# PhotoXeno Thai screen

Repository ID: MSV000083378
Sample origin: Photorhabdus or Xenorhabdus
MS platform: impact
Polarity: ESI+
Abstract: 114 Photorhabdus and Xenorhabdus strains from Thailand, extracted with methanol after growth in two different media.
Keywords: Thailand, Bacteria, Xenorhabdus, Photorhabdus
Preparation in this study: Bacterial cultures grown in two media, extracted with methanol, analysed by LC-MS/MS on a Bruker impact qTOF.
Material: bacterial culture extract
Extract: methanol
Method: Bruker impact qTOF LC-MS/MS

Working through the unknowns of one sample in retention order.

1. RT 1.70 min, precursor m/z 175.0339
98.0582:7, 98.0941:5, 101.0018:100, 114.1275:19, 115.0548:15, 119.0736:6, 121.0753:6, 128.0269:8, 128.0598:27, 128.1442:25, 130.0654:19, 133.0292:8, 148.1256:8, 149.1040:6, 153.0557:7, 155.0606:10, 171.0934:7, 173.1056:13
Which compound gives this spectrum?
Unknown.

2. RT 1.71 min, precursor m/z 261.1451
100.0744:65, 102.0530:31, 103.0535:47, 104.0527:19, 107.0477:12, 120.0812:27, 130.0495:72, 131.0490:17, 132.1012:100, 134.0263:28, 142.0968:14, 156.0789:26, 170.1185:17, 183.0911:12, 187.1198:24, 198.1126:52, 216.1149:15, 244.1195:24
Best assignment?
Best ion formula, uncertain: C11H21N2O5+. This scan alone may not settle the call. Confidence 0.67.
Peak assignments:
100.0744 = C5H10NO+ loss of C6H11NO4
102.0530 = C4H8NO2+ loss of C7H13NO3
103.0535 = C8H7+ loss of C3H14N2O5
107.0477 = C7H7O+ loss of C4H14N2O4
120.0812 = C8H10N+ loss of C3H11NO5
130.0495 = C5H8NO3+ loss of C6H13NO2
131.0490 = C9H7O+ loss of C2H14N2O4
132.1012 = C6H14NO2+ loss of C5H7NO3
170.1185 = C9H16NO2+ loss of C2H5NO3
198.1126 = C10H16NO3+ loss of CH5NO2
Candidates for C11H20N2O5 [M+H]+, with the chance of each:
gamma-Glu-Ile, CCC(C)C(NC(=O)CCC(N)C(=O)O)C(=O)O, p=0.20
2-[[(4S)-4-amino-4-carboxybutanoyl]amino]hexanoic acid, CCCCC(NC(=O)CCC(N)C(=O)O)C(=O)O, p=0.14
gamma-Glutamylleucine, CC(C)CC(NC(=O)CCC(N)C(=O)O)C(=O)O, p=0.06
something else, p=0.60

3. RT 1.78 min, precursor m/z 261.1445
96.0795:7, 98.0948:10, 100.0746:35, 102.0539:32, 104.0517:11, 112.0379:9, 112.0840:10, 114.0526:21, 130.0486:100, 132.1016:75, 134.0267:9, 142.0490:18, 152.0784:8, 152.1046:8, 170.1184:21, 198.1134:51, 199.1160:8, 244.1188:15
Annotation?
[M+H]+ of C11H20N2O5; a weak lead is gamma-Glutamylleucine, CC(C)CC(NC(=O)CCC(N)C(=O)O)C(=O)O or something close to it. Confidence 0.58.
Peak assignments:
96.0795 = C6H10N+ loss of C5H11NO5
98.0948 = C6H12N+ loss of C5H9NO5
100.0746 = C5H10NO+ loss of C6H11NO4
102.0539 = C4H8NO2+ loss of C7H13NO3
112.0379 = C5H6NO2+ loss of C6H15NO3
114.0526 = C5H8NO2+ loss of C6H13NO3
130.0486 = C5H8NO3+ loss of C6H13NO2
132.1016 = C6H14NO2+ loss of C5H7NO3
142.0490 = C6H8NO3+ loss of C5H13NO2
152.1046 = C9H14NO+ loss of C2H7NO4
170.1184 = C9H16NO2+ loss of C2H5NO3
198.1134 = C10H16NO3+ loss of CH5NO2
244.1188 = C11H18NO5+ loss of NH3
Candidates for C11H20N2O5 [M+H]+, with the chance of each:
gamma-Glu-Ile, CCC(C)C(NC(=O)CCC(N)C(=O)O)C(=O)O, p=0.19
2-[[(4S)-4-amino-4-carboxybutanoyl]amino]hexanoic acid, CCCCC(NC(=O)CCC(N)C(=O)O)C(=O)O, p=0.11
gamma-Glutamylleucine, CC(C)CC(NC(=O)CCC(N)C(=O)O)C(=O)O, p=0.08
something else, p=0.62

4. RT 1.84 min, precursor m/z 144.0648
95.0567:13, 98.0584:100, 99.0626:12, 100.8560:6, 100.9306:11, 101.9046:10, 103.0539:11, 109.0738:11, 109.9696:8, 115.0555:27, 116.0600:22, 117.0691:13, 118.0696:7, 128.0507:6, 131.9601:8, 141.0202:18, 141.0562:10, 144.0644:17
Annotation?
Best ion formula, uncertain: C6H10NO3+.

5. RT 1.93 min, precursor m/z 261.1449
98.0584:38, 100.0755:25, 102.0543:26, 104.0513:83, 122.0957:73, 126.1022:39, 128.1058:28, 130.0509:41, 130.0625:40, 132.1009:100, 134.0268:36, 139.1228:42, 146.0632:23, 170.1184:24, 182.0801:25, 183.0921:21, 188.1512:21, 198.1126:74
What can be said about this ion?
By mass alone: 170.1184 C9H16NO2+, 139.1228 C8H15N2+, 102.0543 C4H8NO2+.

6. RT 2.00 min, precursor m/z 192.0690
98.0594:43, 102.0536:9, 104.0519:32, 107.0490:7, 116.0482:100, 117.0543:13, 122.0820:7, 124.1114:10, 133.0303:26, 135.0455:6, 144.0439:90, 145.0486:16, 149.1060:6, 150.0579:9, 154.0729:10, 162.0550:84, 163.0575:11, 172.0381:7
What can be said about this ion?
Ion formula C7H14NO3S+; adduct and structure open.

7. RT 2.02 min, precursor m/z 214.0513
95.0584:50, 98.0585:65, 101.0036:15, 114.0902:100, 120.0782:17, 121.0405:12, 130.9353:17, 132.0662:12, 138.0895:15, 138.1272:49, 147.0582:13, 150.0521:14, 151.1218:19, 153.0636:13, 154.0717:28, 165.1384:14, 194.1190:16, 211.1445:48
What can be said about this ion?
Ion formula C7H13NNaO3S+; adduct and structure open. This ion alone may not settle the call. Some main peaks are unassigned, so the spectrum may be mixed.

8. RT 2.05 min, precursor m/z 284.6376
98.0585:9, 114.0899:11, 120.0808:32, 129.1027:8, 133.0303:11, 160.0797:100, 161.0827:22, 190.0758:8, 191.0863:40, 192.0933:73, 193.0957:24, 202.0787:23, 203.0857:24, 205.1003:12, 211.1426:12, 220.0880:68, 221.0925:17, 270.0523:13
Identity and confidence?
No confident match or formula.

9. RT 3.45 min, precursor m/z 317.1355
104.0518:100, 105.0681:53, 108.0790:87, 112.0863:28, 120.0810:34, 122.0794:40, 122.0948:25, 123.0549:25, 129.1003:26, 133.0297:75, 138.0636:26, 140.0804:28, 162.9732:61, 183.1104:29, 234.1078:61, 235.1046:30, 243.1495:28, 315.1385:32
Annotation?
By mass alone: 122.0794 C4H12NO3+.

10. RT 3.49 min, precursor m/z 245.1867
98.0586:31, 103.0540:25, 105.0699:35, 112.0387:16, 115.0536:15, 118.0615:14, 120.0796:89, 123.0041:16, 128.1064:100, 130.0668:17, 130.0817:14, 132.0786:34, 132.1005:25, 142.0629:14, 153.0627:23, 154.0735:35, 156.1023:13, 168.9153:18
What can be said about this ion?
No annotation.

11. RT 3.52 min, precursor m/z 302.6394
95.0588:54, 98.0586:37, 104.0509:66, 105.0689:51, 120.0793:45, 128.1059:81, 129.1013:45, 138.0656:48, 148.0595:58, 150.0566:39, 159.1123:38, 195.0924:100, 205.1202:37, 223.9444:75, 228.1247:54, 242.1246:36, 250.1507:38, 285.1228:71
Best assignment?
Not annotated.

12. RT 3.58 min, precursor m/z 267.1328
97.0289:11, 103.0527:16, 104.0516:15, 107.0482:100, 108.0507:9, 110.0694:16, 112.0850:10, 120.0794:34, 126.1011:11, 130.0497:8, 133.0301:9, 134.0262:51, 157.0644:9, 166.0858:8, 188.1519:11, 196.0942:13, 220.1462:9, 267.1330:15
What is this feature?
Unassigned.

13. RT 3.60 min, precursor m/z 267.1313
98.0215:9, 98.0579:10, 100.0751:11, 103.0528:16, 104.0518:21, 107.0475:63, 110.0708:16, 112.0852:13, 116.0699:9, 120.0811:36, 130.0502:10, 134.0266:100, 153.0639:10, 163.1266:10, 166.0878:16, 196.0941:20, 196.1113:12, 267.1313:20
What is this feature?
By mass alone: 116.0699 C5H10NO2+.

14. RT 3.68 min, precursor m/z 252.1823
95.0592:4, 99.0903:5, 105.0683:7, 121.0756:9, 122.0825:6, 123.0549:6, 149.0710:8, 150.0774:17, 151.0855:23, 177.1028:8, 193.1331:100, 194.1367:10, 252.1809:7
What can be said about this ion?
Unassigned.

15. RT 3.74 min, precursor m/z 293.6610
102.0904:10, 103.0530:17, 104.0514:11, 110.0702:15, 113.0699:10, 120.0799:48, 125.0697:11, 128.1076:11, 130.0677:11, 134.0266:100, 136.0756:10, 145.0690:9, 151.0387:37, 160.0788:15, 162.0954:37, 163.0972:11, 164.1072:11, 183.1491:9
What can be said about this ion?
No confident match or formula.

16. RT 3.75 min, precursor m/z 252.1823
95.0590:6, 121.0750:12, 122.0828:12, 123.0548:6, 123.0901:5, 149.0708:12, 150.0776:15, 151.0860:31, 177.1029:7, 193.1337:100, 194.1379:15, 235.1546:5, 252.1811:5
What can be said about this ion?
Best ion formula, uncertain: C12H22N5O+. This scan alone may not settle the call. Confidence 0.62.
Peak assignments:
95.0590 = C5H7N2+ loss of C7H15N3O
121.0750 = C7H9N2+ loss of C5H13N3O
123.0548 = C6H7N2O+ loss of C6H15N3
123.0901 = C7H11N2+ loss of C5H11N3O
149.0708 = C8H9N2O+ loss of C4H13N3
150.0776 = C6H8N5+ loss of C6H14O
151.0860 = C8H11N2O+ loss of C4H11N3
193.1337 = C11H17N2O+ loss of CH5N3
235.1546 = C12H19N4O+ loss of NH3
252.1811 = precursor
Candidates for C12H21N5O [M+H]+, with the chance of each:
CC(C)C1C(=O)C(CCCNC(=N)N)=NC=C1N, p=0.12
CCC(C)c1ncc(CCCNC(=N)N)[nH]c1=O (in silico), p=0.05
Arglecin, CC(C)Cc1ncc(CCCNC(=N)N)[nH]c1=O, p=0.04
something else, p=0.79

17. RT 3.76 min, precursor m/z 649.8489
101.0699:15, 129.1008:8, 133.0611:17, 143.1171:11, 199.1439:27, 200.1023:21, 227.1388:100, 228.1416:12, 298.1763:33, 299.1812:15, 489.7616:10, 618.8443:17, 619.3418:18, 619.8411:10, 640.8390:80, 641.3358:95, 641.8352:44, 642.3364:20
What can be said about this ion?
Neutral losses: CH2O to 619.8411. By mass alone: 101.0699 C4H9N2O+.

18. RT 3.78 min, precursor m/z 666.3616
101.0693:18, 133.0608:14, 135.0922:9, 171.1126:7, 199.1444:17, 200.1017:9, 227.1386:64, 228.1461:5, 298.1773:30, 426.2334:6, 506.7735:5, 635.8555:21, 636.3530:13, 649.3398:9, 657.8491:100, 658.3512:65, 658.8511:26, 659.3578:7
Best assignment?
Neutral losses: CH2O to 636.3530. By mass alone: 101.0693 C4H9N2O+.

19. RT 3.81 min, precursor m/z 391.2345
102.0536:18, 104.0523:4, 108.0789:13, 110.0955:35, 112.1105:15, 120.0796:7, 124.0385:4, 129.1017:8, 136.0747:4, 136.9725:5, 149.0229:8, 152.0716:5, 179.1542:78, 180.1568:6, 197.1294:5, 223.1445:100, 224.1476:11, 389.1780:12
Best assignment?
By mass alone: 112.1105 C7H14N+, 102.0536 C4H8NO2+. Candidate ion formulas, none certain: C17H35N4O4S+ (score 0.08, explains 88%).

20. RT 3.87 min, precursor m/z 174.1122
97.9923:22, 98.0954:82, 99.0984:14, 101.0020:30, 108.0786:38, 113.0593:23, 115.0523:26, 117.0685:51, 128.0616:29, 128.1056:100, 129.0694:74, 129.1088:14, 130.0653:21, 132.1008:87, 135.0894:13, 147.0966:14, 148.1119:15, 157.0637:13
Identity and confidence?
C8H16NO3+; most likely C8H15NO3 as [M+H]+. No structure assigned. Some main peaks are unassigned, so the spectrum may be mixed.

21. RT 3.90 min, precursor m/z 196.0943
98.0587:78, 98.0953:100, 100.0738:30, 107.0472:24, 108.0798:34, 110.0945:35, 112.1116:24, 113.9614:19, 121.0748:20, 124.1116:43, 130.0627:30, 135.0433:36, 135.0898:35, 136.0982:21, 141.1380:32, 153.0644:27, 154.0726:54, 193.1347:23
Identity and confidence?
C8H15NNaO3+; most likely C8H15NO3 as [M+Na]+. No structure assigned. This ion alone may not settle the call. Confidence 0.84.
Peak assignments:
98.0953 = C6H12N+ loss of C2H3NaO3
100.0738 = C5H10NO+ loss of C3H5NaO2
108.0798 = C7H10N+ loss of CH5NaO3
110.0945 = C5H13NNa+ loss of C3H2O3
112.1116 = C7H14N+ loss of CHNaO3

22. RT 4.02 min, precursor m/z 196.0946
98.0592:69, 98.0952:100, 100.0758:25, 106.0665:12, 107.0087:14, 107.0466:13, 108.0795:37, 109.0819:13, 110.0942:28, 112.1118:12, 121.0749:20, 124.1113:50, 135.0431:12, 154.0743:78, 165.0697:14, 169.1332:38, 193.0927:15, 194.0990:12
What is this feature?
C8H15NNaO3+; most likely C8H15NO3 as [M+Na]+. No structure assigned. This ion alone may not settle the call. Confidence 0.82.
Peak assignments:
98.0592 = C5H8NO+ loss of C3H7NaO2
98.0952 = C6H12N+ loss of C2H3NaO3
100.0758 = C5H10NO+ loss of C3H5NaO2
107.0087 = C4H4NaO2+ loss of C4H11NO
110.0942 = C5H13NNa+ loss of C3H2O3
112.1118 = C7H14N+ loss of CHNaO3

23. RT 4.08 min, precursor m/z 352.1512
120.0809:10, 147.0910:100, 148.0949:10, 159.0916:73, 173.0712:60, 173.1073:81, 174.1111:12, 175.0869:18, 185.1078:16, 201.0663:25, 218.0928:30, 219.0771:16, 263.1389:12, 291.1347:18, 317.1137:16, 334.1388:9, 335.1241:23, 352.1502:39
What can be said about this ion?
Tentatively Cc1cc2nc(C(N)=O)c(=O)n(CC(O)C(O)C(O)CO)c2cc1C (C16H21N3O6, [M+H]+). Confidence 0.60.
Peak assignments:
120.0809 = C8H10N+
147.0910 = C9H11N2+
159.0916 = C10H11N2+ loss of C6H11NO6
173.0712 = C10H9N2O+ loss of C6H13NO5
173.1073 = C11H13N2+ loss of C5H9NO6
175.0869 = C10H11N2O+ loss of C6H11NO5
185.1078 = C12H13N2+ loss of C4H9NO6
201.0663 = C11H9N2O2+ loss of C5H13NO4
263.1389 = C14H19N2O3+ loss of C2H3NO3
291.1347 = C15H19N2O4+ loss of CH3NO2
317.1137 = C16H17N2O5+ loss of H2O + NH3
334.1388 = C16H20N3O5+ loss of H2O
335.1241 = C16H19N2O6+ loss of NH3
352.1502 = precursor
Candidates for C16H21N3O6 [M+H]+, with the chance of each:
Cc1cc2nc(C(N)=O)c(=O)n(CC(O)C(O)C(O)CO)c2cc1C, p=0.60
Cc1ccc2nc(C(N)=O)c(=O)n(CC(O)C(O)C(O)CO)c2c1C, p=0.08
something else, p=0.32

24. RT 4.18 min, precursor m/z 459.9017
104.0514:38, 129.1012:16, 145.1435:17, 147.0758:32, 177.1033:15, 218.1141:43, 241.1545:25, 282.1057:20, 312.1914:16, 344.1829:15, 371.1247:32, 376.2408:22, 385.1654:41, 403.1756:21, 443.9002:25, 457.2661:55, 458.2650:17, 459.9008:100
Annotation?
By mass alone: 145.1435 C6H17N4+.

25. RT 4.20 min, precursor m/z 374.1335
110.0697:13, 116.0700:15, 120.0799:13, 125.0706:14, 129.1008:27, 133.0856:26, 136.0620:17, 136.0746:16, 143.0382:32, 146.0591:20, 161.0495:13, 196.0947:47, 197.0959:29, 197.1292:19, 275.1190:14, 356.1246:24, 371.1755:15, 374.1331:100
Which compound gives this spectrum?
Best ion formula, uncertain: C16H21N3NaO6+. This ion alone may not settle the call. Confidence 0.63.
Peak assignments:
116.0700 = C5H10NO2+
120.0799 = C8H10N+
125.0706 = C6H9N2O+
129.1008 = C6H13N2O+
133.0856 = C6H13O3+
136.0746 = C8H10NO+
146.0591 = C9H8NO+
197.0959 = C14H13O+ loss of C2H8N3NaO5
275.1190 = C11H19N2O6+ loss of C5H2NNa
374.1331 = precursor
